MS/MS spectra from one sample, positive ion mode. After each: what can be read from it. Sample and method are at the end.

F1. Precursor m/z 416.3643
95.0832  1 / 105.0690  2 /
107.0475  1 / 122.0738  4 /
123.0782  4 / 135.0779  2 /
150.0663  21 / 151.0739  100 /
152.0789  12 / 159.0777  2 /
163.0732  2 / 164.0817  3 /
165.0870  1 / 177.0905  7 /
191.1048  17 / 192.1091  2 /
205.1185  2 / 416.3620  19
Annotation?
Formula candidates: C24H51NO2P+ (70% of fragment height). tR 10.8 min.

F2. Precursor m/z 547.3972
243.1574  13 C13H23O4+ / 244.1618  2 /
265.1393  4 / 266.1475  1 /
271.1862  3 / 293.1702  2 /
297.2037  3 C17H29O4+ / 299.2192  3 C17H31O4+ /
321.1992  2 C17H30NaO4+ / 381.2971  2 C23H41O4+ (C8H15NaO2 lost) /
409.3288  8 C25H45O4+ (C6H11NaO2 lost) / 410.3339  3 /
431.3141  4 / 437.3622  15 /
438.3668  6 / 459.3420  5 /
545.4001  1 / 547.3967  100 C31H56NaO6+ precursor
Best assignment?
The ion is C31H56NaO6+. Likely class: Glycerolipids. tR 10.9 min.

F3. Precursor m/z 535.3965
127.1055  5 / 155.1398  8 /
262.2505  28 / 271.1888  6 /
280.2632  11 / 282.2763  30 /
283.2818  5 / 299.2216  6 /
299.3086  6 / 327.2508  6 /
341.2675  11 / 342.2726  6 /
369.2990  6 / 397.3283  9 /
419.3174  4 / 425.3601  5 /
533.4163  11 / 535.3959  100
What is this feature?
The ion is C30H56NaO6+. A better scan would help confirm this. tR 10.9 min.

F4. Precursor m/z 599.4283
99.0781  4 / 127.1092  9 /
135.1141  3 / 299.2206  13 C17H31O4+ /
313.2668  3 / 321.2013  9 /
433.3333  8 / 455.3190  3 /
461.3603  14 C29H49O4+ (C6H11NaO2 lost) / 462.3683  3 C29H50O4+• /
465.3926  3 C29H53O4+ (C6H7NaO2 lost) / 483.3463  9 /
484.3538  3 / 533.4189  4 C33H57O5+ (C2H3NaO lost) /
535.3975  4 C32H55O6+ (C3H5Na lost) / 597.3751  3 /
599.4275  100 C35H60NaO6+ precursor
What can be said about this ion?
Best ion formula, uncertain: C35H60NaO6+. tR 11.0 min.

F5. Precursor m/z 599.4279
95.0852  2 C7H11+ / 155.1373  3 /
297.2070  3 / 299.2195  11 C17H31O4+ /
313.2704  6 C19H37O3+ / 314.2749  5 /
321.2028  5 / 339.2889  3 C21H39O3+ /
340.2938  5 / 383.3144  4 C23H43O4+ /
405.2975  4 C25H41O4+ (C10H19NaO2 lost) / 427.2825  3 /
489.3902  9 / 490.3977  3 /
511.3746  4 / 512.3799  3 /
578.5245  5 / 599.4280  100 C35H60NaO6+ precursor
What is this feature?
Best ion formula, uncertain: C35H60NaO6+. tR 11.0 min.

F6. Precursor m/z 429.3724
136.0838  4 / 149.0959  8 C10H13O+ /
163.1106  10 C11H15O+ / 164.0820  27 C10H12O2+• /
165.0891  100 C10H13O2+ / 166.0924  13 /
175.1092  4 / 177.0863  7 /
191.1049  10 C12H15O2+ / 205.1197  16 C13H17O2+ /
219.1406  3 / 247.1670  3 /
429.3680  6 C29H49O2+ precursor
Which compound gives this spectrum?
Ion C29H49O2+, likely [M+H]+ of C29H48O2; structure open. Likely class: Prenol lipids. tR 11.1 min.
Ranked candidates for C29H48O2 [M+H]+: C=C(C)CCCC(C)CCCC(C)CCCC1(C)CCc2c(C)c(O)c(C)c(C)c2O1 0.30; C=C(C)C(CCC(C)CCCC(C)C)CCC1(C)CCc2c(C)c(O)c(C)c(C)c2O1 0.03; something else 0.67

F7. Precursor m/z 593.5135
81.0695  4 C6H9+ / 95.0841  12 C7H11+ /
109.1011  5 C8H13+ / 137.1311  7 C10H17+ /
239.2359  5 C16H31O+ / 245.2275  8 /
257.2486  4 / 263.2333  11 C18H31O+ /
310.3111  6 / 313.2728  100 C19H37O3+ /
314.2765  26 / 327.2577  4 /
337.2707  76 C21H37O3+ / 338.2778  14 /
355.2868  7 / 549.4113  10 /
575.5040  12 / 576.5086  12 C37H68O4+•
Which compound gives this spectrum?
Best ion formula, uncertain: C37H69O5+. tR 11.2 min.

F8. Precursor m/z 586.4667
95.0847  9 C7H11+ / 99.0786  19 C6H11O+ /
155.1411  27 C10H19O+ / 211.2052  12 C14H27O+ /
271.1883  99 C15H27O4+ / 272.1905  12 /
299.2191  69 C17H31O4+ / 300.2170  14 /
327.2523  24 C19H35O4+ / 328.2560  8 /
355.2820  55 C21H39O4+ / 356.2851  11 /
383.3165  10 / 411.3459  100 C25H47O4+ (C8H17NO3 lost) /
412.3491  31 / 439.3763  71 C27H51O4+ (C6H13NO3 lost) /
440.3824  26 / 558.0137  11
Best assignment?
Best ion formula, uncertain: C33H64NO7+. Likely class: Glycerolipids. A better scan would help confirm this. tR 11.2 min.

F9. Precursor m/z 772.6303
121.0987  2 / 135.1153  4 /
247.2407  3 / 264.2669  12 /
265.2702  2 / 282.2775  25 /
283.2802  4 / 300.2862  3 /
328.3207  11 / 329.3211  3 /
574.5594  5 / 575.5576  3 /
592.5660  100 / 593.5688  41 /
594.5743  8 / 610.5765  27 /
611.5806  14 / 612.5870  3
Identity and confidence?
The ion is C44H86NO9+. tR 11.3 min.

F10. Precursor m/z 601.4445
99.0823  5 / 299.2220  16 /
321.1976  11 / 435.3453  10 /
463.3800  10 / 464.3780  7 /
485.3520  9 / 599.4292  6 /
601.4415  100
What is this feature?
The ion is C35H62NaO6+. A better scan would help confirm this. tR 11.3 min.

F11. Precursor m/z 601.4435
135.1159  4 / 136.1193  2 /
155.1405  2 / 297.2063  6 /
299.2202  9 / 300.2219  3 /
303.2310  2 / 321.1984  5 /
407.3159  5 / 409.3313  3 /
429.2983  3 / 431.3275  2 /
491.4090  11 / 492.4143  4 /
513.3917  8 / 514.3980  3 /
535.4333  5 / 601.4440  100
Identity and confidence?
Small ions: 135.1159 C10H15+. tR 11.4 min.

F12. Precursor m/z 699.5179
289.1768  3 / 303.2316  4 /
317.2072  18 / 318.2081  2 /
319.2216  5 / 383.3158  9 /
384.3162  3 / 405.2997  2 /
443.2734  9 C25H40NaO5+ / 444.2803  2 C25H41NaO5+• /
445.2932  3 C27H41O5+ / 563.4323  3 /
583.4326  2 C35H60NaO5+ (C6H12O2 lost) / 611.4628  8 /
612.4688  5 / 613.4769  4 /
697.4772  2 / 699.5158  100 C41H72NaO7+ precursor
Best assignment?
Best ion formula, uncertain: C41H72NaO7+. tR 11.5 min.

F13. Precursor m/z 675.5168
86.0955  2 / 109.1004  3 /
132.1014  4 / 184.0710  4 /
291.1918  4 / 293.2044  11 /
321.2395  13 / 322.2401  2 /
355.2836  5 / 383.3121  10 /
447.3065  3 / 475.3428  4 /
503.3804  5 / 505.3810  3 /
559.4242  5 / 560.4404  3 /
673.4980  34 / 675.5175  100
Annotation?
Small ions: 132.1014 C6H14NO2+, 109.1004 C8H13+, 86.0955 C5H12N+. tR 11.5 min.

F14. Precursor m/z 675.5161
293.2066  13 / 294.2091  3 /
295.2224  2 / 321.2385  7 /
322.2432  2 / 355.2832  3 C21H39O4+ /
383.3124  6 / 405.2998  2 /
419.2716  2 C23H40NaO5+ / 447.3070  7 C25H44NaO5+ /
448.3138  2 / 449.3197  2 /
475.3371  2 C27H48NaO5+ / 559.4308  6 C33H60NaO5+ (C6H12O2 lost) /
560.4381  2 / 587.4637  4 /
673.5016  15 / 675.5164  100 C39H72NaO7+ precursor
Best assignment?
The ion is C39H72NaO7+. Likely class: Glycerolipids. tR 11.5 min.

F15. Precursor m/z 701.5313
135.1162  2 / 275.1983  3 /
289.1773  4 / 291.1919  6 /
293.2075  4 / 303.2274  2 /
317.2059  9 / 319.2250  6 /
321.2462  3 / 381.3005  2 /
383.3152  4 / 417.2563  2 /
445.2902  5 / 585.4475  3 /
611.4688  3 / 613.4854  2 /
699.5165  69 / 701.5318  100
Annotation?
Best ion formula, uncertain: C41H74NaO7+. A better scan would help confirm this. tR 11.6 min.

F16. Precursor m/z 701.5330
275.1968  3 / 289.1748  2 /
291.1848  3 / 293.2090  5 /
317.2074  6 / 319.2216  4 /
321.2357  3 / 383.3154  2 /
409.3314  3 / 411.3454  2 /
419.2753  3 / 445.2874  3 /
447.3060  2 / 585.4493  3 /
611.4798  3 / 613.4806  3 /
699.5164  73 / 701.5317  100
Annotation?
Best ion formula, uncertain: C41H74NaO7+. A better scan would help confirm this. tR 11.6 min.

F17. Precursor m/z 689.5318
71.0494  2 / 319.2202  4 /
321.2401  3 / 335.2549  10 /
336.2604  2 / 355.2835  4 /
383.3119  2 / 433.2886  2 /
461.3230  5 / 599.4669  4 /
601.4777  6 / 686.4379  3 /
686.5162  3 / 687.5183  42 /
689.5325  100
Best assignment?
Best ion formula, uncertain: C40H74NaO7+. tR 11.6 min.

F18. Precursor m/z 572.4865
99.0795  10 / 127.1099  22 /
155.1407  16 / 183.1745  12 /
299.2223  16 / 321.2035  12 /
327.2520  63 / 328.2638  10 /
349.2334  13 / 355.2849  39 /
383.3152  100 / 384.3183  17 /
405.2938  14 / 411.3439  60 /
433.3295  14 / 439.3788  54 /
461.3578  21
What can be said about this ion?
The ion is C33H66NO6+. tR 11.7 min.

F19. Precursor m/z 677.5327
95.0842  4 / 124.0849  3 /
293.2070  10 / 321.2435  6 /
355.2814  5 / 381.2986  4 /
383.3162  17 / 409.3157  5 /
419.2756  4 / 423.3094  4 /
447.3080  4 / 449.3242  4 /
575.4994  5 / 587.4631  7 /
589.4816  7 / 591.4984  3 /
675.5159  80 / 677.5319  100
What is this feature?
Best ion formula, uncertain: C39H74NaO7+. tR 11.7 min.

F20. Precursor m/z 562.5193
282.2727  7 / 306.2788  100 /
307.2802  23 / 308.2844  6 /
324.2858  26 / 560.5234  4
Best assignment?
Best ion formula, uncertain: C36H68NO3+. A better scan would help confirm this. tR 11.9 min.

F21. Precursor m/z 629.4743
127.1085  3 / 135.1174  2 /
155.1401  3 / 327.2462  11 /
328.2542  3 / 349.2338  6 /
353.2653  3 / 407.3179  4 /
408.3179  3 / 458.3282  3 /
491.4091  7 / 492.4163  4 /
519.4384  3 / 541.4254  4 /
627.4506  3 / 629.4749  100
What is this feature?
Best ion formula, uncertain: C37H66NaO6+. A better scan would help confirm this. tR 11.9 min.

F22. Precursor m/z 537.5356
254.2486  1 / 281.2931  15 C18H37N2+ /
282.2775  100 C18H36NO+ / 283.2809  22 /
284.2856  2 / 299.3045  20 C18H39N2O+ /
300.3070  4 / 537.5355  4 C34H69N2O2+ precursor
What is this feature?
[M+H]+ of C34H68N2O2; a weak lead is N-[2-(hexadecanoylamino)ethyl]hexadecanamide, CCCCCCCCCCCCCCCC(=O)NCCNC(=O)CCCCCCCCCCCCCCC or something close to it. Likely class: Fatty Acyls. tR 11.9 min.
Ranked candidates for C34H68N2O2 [M+H]+: N-[2-(hexadecanoylamino)ethyl]hexadecanamide, CCCCCCCCCCCCCCCC(=O)NCCNC(=O)CCCCCCCCCCCCCCC 0.68; something else 0.32

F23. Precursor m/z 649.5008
155.0659  12 C6H12NaO3+ / 155.1408  3 C10H19O+ /
183.1709  2 / 299.2202  5 C17H31O4+ /
327.2545  2 / 355.2860  6 /
365.2292  5 C19H34NaO5+ / 383.3194  2 /
393.2613  6 / 421.2917  4 C23H42NaO5+ /
449.3250  4 / 495.4399  14 C31H59O4+ (C6H11NaO3 lost) /
496.4420  9 / 517.4229  12 /
518.4213  6 / 647.4847  8 /
649.5002  100 C37H70NaO7+ precursor
Best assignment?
Best ion formula, uncertain: C37H70NaO7+. tR 12.0 min.

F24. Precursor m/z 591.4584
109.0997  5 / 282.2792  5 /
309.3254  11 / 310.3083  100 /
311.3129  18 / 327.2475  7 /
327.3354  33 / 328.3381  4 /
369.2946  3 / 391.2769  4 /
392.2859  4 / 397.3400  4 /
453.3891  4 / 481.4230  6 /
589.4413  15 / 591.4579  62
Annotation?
The ion is C34H64NaO6+. A better scan would help confirm this. Much of the strong signal is not assigned to this ion. tR 12.0 min.

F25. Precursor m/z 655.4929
355.2811  6 / 377.2673  6 C23H37O4+ /
405.2979  5 C25H41O4+ / 427.2858  5 /
545.4595  15 / 546.4594  6 /
567.4309  9 C35H60NaO4+ (C4H8O2 lost) / 589.4813  5 C37H65O5+ (C2H3NaO lost) /
655.4903  100 C39H68NaO6+ precursor
What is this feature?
Best ion formula, uncertain: C39H68NaO6+. Likely class: Glycerolipids. tR 12.0 min.

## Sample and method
Source given for the study: food metagenome
Instrument: maXis
Study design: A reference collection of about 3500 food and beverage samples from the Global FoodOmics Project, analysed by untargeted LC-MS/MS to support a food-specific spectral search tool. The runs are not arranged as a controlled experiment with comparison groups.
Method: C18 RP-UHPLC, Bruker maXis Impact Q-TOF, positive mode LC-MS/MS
Extract: ethanol
Material: food and beverage
Study: Global Foodomics dataset 3500
Keywords: food
Accession: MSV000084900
